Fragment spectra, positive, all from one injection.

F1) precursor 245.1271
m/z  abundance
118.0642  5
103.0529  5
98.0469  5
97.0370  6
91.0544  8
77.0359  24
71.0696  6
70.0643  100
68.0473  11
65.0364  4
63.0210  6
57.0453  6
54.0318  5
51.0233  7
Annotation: Tentatively cyclo(L-Phe-D-Pro), O=C1NC(Cc2ccccc2)C(=O)N2CCCC12 or a related isomer (C14H16N2O2, [M+H]+). Estimated probability 0.68. RT = 1.3 min.
Chance of each structure for C14H16N2O2 [M+H]+: cyclo(L-Phe-D-Pro), O=C1NC(Cc2ccccc2)C(=O)N2CCCC12, p=0.68 | not listed, p=0.32
Annotated peaks: m/z 51.0233 C4H3+ | m/z 57.0453 C2H5N2+ | m/z 70.0643 C4H8N+ | m/z 91.0544 C7H7+ | m/z 103.0529 C8H7+ | m/z 118.0642 C8H8N+

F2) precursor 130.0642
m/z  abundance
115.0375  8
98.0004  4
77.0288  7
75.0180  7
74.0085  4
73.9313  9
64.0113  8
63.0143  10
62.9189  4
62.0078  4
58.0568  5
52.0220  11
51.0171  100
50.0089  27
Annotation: Tentative composition C9H8N+. Some main peaks are unassigned, so the spectrum may be mixed. RT = 1.5 min

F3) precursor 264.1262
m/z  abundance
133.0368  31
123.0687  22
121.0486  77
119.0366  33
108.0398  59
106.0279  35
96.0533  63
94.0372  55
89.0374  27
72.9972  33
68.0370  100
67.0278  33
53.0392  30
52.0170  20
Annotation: Fragments with one fitting formula: 67.0278 C3H3N2+, 53.0392 C4H5+, 52.0170 C3H2N+. Formula: undetermined. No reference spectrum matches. RT = 1.6 min

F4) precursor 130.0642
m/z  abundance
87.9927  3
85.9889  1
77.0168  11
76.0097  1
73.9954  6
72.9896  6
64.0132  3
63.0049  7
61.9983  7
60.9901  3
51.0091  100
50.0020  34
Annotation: Likely Quinoline, c1ccc2ncccc2c1 (C9H7N, [M+H]+). Estimated probability 0.74. RT = 1.3 min.
Chance of each structure for C9H7N [M+H]+: Quinoline, c1ccc2ncccc2c1, p=0.74 | Isoquinoline, c1ccc2cnccc2c1, p=0.06 | not listed, p=0.20
Annotated peaks: m/z 50.0020 C3N+ (loss of C6H8)

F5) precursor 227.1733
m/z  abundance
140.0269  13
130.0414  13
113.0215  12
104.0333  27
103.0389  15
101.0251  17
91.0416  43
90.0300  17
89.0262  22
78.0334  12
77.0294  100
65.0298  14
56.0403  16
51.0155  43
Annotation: Tentative composition C12H23N2O2+. This scan alone may not settle the call. Some main peaks are unassigned, so the spectrum may be mixed. RT = 1.5 min

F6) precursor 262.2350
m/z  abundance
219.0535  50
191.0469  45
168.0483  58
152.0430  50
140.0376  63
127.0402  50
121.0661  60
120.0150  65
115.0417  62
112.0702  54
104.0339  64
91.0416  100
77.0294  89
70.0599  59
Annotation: Ion formula C14H32NO3+; adduct and structure open. This scan alone may not settle the call. Some main peaks are unassigned, so the spectrum may be mixed. RT = 1.5 min

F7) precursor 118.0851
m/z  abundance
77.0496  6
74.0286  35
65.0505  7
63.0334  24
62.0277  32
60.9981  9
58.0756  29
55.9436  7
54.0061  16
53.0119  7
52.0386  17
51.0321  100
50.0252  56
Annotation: Ion formula C5H12NO2+; adduct and structure open. Some main peaks are unassigned, so the spectrum may be mixed. RT = 1.4 min

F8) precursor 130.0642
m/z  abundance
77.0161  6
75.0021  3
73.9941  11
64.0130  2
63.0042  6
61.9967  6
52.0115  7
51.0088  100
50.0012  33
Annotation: Likely Quinoline, c1ccc2ncccc2c1 (C9H7N, [M+H]+). Estimated probability 0.74. RT = 1.3 min.
Chance of each structure for C9H7N [M+H]+: Quinoline, c1ccc2ncccc2c1, p=0.74 | Isoquinoline, c1ccc2cnccc2c1, p=0.06 | not listed, p=0.20
Annotated peaks: m/z 50.0012 C3N+ (loss of C6H8)

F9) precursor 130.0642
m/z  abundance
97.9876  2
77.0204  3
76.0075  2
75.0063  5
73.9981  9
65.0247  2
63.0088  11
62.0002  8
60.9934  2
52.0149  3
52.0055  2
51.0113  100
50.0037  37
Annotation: Likely Quinoline, c1ccc2ncccc2c1 (C9H7N, [M+H]+). Estimated probability 0.74. RT = 1.3 min.
Chance of each structure for C9H7N [M+H]+: Quinoline, c1ccc2ncccc2c1, p=0.74 | Isoquinoline, c1ccc2cnccc2c1, p=0.06 | not listed, p=0.20
Annotated peaks: m/z 50.0037 C3N+ (loss of C6H8)

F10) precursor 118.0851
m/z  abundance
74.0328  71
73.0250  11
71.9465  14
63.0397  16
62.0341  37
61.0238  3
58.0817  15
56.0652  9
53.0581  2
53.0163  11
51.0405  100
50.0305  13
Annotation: Tentative composition C5H12NO2+. This scan alone may not settle the call. Some main peaks are unassigned, so the spectrum may be mixed. RT = 1.4 min

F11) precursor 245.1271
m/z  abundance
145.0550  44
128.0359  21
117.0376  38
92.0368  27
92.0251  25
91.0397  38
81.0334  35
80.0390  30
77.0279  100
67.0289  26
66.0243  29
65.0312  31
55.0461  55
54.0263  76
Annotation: Tentative composition C14H17N2O2+. This scan alone may not settle the call. Some main peaks are unassigned, so the spectrum may be mixed. RT = 1.5 min

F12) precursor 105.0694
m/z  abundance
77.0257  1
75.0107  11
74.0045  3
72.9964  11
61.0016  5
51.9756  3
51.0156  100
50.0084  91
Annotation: Ion formula C8H9+; adduct and structure open. Some main peaks are unassigned, so the spectrum may be mixed. RT = 1.5 min

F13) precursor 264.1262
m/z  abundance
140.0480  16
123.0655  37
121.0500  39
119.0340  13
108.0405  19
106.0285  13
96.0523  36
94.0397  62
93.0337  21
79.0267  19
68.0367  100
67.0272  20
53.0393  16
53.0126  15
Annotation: Fragments with one fitting formula: 53.0393 C4H5+, 53.0126 C2HN2+. Formula: undetermined. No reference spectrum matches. RT = 1.5 min

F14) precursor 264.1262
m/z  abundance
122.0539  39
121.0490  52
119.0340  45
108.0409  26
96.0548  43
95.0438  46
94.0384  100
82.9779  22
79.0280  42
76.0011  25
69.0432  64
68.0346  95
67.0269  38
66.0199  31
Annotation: Fragments with one fitting formula: 69.0432 C3H5N2+. Formula: undetermined. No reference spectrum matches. RT = 1.5 min

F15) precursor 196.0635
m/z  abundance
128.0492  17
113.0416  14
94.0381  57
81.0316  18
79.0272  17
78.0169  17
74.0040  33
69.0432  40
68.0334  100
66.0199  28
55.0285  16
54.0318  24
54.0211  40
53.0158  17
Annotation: Fragments with one fitting formula: 128.0492 C9H6N+, 69.0432 C3H5N2+, 55.0285 C2H3N2+. Formula: undetermined. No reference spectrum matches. RT = 1.5 min

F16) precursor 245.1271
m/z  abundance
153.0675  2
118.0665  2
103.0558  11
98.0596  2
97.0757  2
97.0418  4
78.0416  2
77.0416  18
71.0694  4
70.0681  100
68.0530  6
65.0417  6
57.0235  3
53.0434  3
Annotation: Tentative composition C14H17N2O2+. This scan alone may not settle the call. Some main peaks are unassigned, so the spectrum may be mixed. RT = 1.3 min

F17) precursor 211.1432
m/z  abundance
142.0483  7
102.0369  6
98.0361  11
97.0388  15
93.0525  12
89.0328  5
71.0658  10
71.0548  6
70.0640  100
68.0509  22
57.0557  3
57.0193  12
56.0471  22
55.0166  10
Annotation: C11H19N2O2+; most likely C11H18N2O2 as [M+H]+. No structure assigned. Estimated probability 0.86. RT = 1.3 min.
Chance of each structure for C11H18N2O2 [M+H]+: Cyclo(proline-leucine), CC(C)CC1NC(=O)C2CCCN2C1=O, p=0.13 | not listed, p=0.87
Annotated peaks: m/z 55.0166 C3H3O+ | m/z 70.0640 C4H8N+ | m/z 89.0328 C2H5N2O2+ | m/z 97.0388 C4H5N2O+

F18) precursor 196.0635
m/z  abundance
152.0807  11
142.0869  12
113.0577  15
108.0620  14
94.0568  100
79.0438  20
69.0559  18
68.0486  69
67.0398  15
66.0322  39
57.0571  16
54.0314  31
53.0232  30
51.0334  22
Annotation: Tentative composition C7H10N5S+. RT = 1.5 min

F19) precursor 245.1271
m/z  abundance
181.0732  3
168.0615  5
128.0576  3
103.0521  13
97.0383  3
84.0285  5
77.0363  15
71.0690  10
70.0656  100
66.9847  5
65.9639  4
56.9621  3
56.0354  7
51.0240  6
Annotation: C14H17N2O2+; most likely C14H16N2O2 as [M+H]+. No structure assigned. This scan alone may not settle the call. Estimated probability 0.86. RT = 1.3 min.
Annotated peaks: m/z 51.0240 C4H3+ | m/z 70.0656 C4H8N+

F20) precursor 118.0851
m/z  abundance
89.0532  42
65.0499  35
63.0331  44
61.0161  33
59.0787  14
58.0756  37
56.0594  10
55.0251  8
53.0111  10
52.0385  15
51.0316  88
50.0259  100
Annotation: Ion formula C5H12NO2+; adduct and structure open. Some main peaks are unassigned, so the spectrum may be mixed. RT = 1.4 min

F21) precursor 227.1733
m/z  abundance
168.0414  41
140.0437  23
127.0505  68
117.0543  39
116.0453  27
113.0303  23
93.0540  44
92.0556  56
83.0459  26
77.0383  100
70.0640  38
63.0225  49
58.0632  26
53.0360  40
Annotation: Tentative composition C12H23N2O2+. This scan alone may not settle the call. Some main peaks are unassigned, so the spectrum may be mixed. RT = 1.5 min

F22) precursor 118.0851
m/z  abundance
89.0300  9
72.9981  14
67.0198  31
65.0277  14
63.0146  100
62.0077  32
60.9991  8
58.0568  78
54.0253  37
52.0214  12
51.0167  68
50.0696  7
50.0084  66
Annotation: Ion formula C5H12NO2+; adduct and structure open. Some main peaks are unassigned, so the spectrum may be mixed. RT = 1.5 min

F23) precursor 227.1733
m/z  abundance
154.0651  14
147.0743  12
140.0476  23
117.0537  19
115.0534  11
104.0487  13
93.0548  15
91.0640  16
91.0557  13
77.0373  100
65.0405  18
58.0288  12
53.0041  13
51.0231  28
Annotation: C12H23N2O2+; most likely C12H22N2O2 as [M+H]+. No structure assigned. This scan alone may not settle the call. Estimated probability 0.70. RT = 1.5 min.
Chance of each structure for C12H22N2O2 [M+H]+: 1-N,2-N-bis(prop-2-enoxy)cyclohexane-1,2-diamine, C=CCONC1CCCCC1NOCC=C, p=0.27 | 1-(2-aminoethylamino)-2-cyclooct-2-yn-1-yloxyethanol, NCCNC(O)COC1C#CCCCCC1, p=0.03 | not listed, p=0.70
Annotated peaks: m/z 51.0231 C4H3+ | m/z 58.0288 C2H4NO+ | m/z 77.0373 C6H5+ | m/z 104.0487 C7H6N+ | m/z 115.0534 C9H7+

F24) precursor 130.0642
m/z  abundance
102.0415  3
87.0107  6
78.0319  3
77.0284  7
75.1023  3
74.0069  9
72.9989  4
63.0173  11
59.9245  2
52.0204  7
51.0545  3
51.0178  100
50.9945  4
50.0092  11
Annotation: Tentative composition C9H8N+. Some main peaks are unassigned, so the spectrum may be mixed. RT = 1.4 min

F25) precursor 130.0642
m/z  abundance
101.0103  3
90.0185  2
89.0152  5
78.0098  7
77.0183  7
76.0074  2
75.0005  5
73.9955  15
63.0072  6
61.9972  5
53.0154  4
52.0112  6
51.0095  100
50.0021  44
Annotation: Likely Quinoline, c1ccc2ncccc2c1 (C9H7N, [M+H]+). Estimated probability 0.74. RT = 1.4 min.
Chance of each structure for C9H7N [M+H]+: Quinoline, c1ccc2ncccc2c1, p=0.74 | Isoquinoline, c1ccc2cnccc2c1, p=0.06 | not listed, p=0.20
Annotated peaks: m/z 50.0021 C3N+ (loss of C6H8)

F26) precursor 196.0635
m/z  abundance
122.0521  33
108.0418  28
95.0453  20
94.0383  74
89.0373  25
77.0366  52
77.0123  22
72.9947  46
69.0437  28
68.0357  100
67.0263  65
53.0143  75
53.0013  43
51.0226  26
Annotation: Fragments with one fitting formula: 69.0437 C3H5N2+, 53.0143 C2HN2+. Candidate ion formulas, none certain: C9H11ClN3+ 0.10. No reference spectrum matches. RT = 1.6 min

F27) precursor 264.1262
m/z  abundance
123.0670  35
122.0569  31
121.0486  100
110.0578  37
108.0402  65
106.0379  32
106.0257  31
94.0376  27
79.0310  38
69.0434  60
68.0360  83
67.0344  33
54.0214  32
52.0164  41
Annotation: Fragments with one fitting formula: 69.0434 C3H5N2+, 52.0164 C3H2N+. Formula: undetermined. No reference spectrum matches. RT = 1.5 min

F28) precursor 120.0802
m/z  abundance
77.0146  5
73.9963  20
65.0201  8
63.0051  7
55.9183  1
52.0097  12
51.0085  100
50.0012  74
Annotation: Ion formula C8H10N+; adduct and structure open. This scan alone may not settle the call. Some main peaks are unassigned, so the spectrum may be mixed. RT = 1.3 min

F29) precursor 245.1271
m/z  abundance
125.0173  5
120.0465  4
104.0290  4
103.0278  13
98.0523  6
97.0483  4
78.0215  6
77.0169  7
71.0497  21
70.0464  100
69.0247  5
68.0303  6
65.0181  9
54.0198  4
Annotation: Tentative composition C14H17N2O2+. This scan alone may not settle the call. Some main peaks are unassigned, so the spectrum may be mixed. RT = 1.4 min

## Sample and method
Organism: Antarctic bacteria
Acquired on: Agilent QTOF
Study: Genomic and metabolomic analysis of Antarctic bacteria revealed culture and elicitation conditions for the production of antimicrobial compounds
Keywords: Metabolome, Antarctic, Bacteria
